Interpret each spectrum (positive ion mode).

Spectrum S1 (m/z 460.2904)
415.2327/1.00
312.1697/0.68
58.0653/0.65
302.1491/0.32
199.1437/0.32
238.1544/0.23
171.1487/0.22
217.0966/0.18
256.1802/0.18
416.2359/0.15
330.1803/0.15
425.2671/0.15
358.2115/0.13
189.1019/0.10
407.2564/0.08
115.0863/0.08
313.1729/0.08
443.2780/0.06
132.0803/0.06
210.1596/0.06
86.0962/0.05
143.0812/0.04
Precursor loses C2H7N to 415.2327. Fragments with one fitting formula: 171.1487 C9H19N2O+, 132.0803 C9H10N+, 115.0863 C5H11N2O+, 58.0653 C3H8N+. Ranked ion formulas (unconfirmed): C24H38N5O4+ (85% of fragment height). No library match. tR 275 s.

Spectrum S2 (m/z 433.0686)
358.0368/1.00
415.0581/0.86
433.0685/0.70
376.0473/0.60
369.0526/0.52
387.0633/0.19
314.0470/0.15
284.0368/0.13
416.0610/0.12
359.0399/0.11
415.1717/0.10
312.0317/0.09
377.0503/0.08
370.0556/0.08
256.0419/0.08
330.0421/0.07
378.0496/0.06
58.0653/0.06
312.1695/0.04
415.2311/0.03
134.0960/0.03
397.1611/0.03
Precursor loses H2O to 415.0581, CH2O2 to 387.0633, CH2O2 + H2O to 369.0526, C2H5NO2 to 358.0368. Likely formula C19H16N2O8S ([M+H]+, ion C19H17N2O8S+). This scan alone may not settle the call. tR 279 s.

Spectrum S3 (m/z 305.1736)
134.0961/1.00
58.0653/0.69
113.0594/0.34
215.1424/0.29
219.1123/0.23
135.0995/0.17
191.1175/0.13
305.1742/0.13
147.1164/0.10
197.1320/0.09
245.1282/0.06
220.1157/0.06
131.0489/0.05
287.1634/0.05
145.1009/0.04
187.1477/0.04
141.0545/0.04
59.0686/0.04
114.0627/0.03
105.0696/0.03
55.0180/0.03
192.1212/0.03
Composition C18H25O4+; not identified further. This scan alone may not settle the call. Much of the strong signal is not assigned to this ion. tR 279 s.

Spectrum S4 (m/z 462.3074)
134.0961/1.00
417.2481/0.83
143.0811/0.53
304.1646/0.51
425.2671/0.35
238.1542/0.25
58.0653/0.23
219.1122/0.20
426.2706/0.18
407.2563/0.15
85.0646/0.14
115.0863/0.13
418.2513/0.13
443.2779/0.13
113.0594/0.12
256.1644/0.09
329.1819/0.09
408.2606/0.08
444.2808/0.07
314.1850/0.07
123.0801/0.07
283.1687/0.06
Fragments with one fitting formula: 143.0811 C6H11N2O2+, 134.0961 C9H12N+, 115.0863 C5H11N2O+, 85.0646 C5H9O+, 58.0653 C3H8N+. No confident formula. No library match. tR 277 s.

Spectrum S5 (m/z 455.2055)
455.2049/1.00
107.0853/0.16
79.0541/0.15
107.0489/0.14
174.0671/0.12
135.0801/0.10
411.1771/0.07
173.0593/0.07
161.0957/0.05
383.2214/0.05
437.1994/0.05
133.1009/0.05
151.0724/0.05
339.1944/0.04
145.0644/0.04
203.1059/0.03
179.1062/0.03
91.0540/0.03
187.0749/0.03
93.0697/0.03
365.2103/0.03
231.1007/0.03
Best ion formula, uncertain: C26H31O7+. tR 273 s.
Possible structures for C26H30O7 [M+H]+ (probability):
  Bulgarialactone D, CCC(C)C=CC=CC=CC(=O)C=C(O)C1=C2CC3=C(COC(CO)C3)C(=O)C2(C)OC1=O: 0.14
  CC(O)CC1=CC2=CC(=O)C3(C)OC(=O)C(C(=O)C=CC=CC=CC(C)C(C)O)C3C2=CO1 (in silico): 0.04
  none of these: 0.82

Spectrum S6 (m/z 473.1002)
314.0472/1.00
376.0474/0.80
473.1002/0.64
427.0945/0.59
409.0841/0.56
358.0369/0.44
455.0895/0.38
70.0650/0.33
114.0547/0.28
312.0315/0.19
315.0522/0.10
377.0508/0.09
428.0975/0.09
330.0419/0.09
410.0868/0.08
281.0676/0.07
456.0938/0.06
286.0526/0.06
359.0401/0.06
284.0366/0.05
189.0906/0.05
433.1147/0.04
Precursor loses H2O to 455.0895, CH2O2 to 427.0945, CH2O2 + H2O to 409.0841. Likely formula C22H20N2O8S ([M+H]+, ion C22H21N2O8S+). tR 281 s.

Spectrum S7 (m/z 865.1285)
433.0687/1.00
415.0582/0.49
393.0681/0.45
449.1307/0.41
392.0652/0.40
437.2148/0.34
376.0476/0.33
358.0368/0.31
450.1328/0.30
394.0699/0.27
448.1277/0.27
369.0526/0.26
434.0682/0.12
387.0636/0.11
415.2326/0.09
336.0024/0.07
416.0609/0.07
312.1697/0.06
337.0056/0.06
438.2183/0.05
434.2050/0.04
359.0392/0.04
Best ion formula, uncertain: C38H33N4O16S2+. This scan alone may not settle the call. tR 274 s.

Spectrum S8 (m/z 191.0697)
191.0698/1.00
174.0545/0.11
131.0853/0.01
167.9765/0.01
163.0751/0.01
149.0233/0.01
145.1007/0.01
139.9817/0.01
Best ion formula, uncertain: C11H11O3+. This scan alone may not settle the call. tR 273 s.

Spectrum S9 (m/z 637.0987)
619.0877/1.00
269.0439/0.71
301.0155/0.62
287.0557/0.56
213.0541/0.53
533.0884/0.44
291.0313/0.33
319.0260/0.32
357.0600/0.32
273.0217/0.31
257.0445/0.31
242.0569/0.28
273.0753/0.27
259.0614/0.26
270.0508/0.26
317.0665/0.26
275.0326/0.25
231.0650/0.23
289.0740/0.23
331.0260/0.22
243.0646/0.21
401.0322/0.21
Precursor loses H2O to 619.0877. Best ion formula, uncertain: C31H25O13S+. tR 280 s.

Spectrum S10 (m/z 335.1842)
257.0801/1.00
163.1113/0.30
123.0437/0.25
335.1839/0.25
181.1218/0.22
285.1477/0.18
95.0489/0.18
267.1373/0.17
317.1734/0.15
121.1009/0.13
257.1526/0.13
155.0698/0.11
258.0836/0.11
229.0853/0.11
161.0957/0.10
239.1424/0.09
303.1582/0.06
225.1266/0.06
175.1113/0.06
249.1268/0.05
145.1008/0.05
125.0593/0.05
Precursor loses H2O to 317.1734. Likely formula C19H26O5 ([M+H]+, ion C19H27O5+). tR 281 s.

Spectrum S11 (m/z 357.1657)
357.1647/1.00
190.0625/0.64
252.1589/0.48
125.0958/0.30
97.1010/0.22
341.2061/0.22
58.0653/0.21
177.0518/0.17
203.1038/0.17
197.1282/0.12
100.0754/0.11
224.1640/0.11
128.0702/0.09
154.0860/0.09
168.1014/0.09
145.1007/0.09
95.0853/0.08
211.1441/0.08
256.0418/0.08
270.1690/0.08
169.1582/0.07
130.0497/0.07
Precursor loses C8H13NO5 to 154.0860. Fragments with one fitting formula: 128.0702 C6H10NO2+, 125.0958 C8H13O+, 100.0754 C5H10NO+, 97.1010 C7H13+, 58.0653 C3H8N+. Ranked ion formulas (unconfirmed): C16H25N2O7+ (80% of fragment height). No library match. tR 282 s.

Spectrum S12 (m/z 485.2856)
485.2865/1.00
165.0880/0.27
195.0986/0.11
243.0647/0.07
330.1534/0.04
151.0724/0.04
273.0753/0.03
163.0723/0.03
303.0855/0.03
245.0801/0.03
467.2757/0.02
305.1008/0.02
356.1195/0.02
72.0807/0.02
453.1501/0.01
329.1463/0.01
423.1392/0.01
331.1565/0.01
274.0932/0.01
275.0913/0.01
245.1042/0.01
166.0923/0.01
Best ion formula, uncertain: C27H42NaO6+. tR 274 s.

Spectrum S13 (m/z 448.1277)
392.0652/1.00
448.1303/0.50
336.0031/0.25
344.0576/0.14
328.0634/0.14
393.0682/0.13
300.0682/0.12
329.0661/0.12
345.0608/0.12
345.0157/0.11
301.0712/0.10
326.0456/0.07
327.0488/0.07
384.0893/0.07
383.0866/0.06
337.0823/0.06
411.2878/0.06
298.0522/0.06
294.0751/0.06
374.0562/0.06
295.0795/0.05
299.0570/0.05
Reads as iron adduct ion (FeC14H34NO9S+). tR 281 s.

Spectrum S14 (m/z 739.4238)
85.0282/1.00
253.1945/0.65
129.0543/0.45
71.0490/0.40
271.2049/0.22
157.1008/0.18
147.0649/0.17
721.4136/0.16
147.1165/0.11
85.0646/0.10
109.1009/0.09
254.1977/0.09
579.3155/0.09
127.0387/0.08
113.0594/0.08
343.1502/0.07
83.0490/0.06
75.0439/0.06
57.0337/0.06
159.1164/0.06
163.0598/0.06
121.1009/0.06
Precursor loses H2O to 721.4136. [M+H]+ of C39H62O13; a weak lead is CC1OC(OC2C(OC3CCC4(C)C(=CCC5C4CCC4(C)C5CC5OC6(CCC(CO)CO6)C(C)C54)C3)OC(CO)C(O)C2O)C(O)C(O)C1O or something close to it. Likely class: Steroids and steroid derivatives. tR 280 s.

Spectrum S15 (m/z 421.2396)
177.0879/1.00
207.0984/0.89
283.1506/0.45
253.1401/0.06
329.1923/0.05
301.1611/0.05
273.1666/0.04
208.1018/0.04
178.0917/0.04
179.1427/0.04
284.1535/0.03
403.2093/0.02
[M+H]+ of C16H32N6O7, probably COCOCN(COC)c1nc(N(COC)COC)nc(N(COC)COC)n1. tR 272 s.
Possible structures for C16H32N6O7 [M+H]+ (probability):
  COCOCN(COC)c1nc(N(COC)COC)nc(N(COC)COC)n1: 0.76
  none of these: 0.24

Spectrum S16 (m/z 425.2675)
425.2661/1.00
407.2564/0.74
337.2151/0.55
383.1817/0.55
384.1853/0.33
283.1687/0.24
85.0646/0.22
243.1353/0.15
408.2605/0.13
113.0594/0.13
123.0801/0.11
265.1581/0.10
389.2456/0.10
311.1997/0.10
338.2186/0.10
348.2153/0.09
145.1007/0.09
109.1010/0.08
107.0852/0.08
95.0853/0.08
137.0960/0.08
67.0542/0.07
Precursor loses H2O to 407.2564, 2 H2O to 389.2456. Best ion formula, uncertain: C27H37O4+. This scan alone may not settle the call. tR 280 s.

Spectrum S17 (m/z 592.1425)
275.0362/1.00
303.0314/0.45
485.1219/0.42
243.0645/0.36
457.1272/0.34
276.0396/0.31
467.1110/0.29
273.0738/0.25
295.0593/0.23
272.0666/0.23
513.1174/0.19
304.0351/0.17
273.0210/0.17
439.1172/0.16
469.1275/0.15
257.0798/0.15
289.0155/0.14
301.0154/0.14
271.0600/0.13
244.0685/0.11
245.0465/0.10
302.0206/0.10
Best ion formula, uncertain: C30H26NO12+. tR 278 s.

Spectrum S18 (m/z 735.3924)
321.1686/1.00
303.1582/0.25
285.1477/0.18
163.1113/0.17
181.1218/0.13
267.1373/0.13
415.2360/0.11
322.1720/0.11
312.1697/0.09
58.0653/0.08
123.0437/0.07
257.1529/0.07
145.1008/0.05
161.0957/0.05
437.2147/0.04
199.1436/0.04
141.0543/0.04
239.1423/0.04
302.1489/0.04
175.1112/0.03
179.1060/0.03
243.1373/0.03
Fragments with one fitting formula: 163.1113 C11H15O+, 123.0437 C7H7O2+, 58.0653 C3H8N+. No confident formula. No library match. tR 275 s.

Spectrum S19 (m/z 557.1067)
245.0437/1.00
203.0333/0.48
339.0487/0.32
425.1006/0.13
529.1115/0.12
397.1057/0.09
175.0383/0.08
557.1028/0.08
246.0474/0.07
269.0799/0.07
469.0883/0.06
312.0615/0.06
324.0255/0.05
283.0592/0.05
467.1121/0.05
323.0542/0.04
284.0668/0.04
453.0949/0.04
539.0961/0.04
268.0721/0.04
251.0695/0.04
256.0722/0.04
Precursor loses CO to 529.1115. Likely formula C30H20O11 ([M+H]+, ion C30H21O11+). tR 276 s.

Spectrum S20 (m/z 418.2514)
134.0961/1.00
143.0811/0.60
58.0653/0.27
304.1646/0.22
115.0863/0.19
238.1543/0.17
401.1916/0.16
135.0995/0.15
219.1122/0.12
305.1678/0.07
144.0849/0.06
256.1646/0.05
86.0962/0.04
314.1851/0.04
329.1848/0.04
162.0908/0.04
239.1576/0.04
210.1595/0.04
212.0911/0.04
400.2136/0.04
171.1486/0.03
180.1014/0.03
Best ion formula, uncertain: C22H33N4O4+. What was isolated is the M+1 isotope of that ion. tR 282 s.

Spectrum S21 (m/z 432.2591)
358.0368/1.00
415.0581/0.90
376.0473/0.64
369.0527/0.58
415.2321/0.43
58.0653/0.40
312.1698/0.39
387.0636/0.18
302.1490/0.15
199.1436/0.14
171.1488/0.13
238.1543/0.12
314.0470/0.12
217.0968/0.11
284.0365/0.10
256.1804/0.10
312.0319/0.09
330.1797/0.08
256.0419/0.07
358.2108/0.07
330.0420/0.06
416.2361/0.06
Precursor loses NH3 to 415.2321. Composition C22H34N5O4+; not identified further. This scan alone may not settle the call. Much of the strong signal is not assigned to this ion. tR 275 s.

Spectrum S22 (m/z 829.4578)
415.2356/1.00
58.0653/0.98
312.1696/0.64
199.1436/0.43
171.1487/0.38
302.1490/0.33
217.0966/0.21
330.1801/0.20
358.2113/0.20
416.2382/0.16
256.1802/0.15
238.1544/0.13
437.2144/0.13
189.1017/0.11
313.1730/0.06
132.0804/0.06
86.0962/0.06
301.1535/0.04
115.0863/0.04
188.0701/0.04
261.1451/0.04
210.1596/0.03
Best ion formula, uncertain: C44H61N8O8+. tR 276 s.

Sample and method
Source: Alternaria
MS platform: Q Exactive
Extract: ethyl acetate
Material: fungal culture extract
Method: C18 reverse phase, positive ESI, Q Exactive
Time: 3 weeks
Project: Chemical and Genetic Fungal Diversity
Accession: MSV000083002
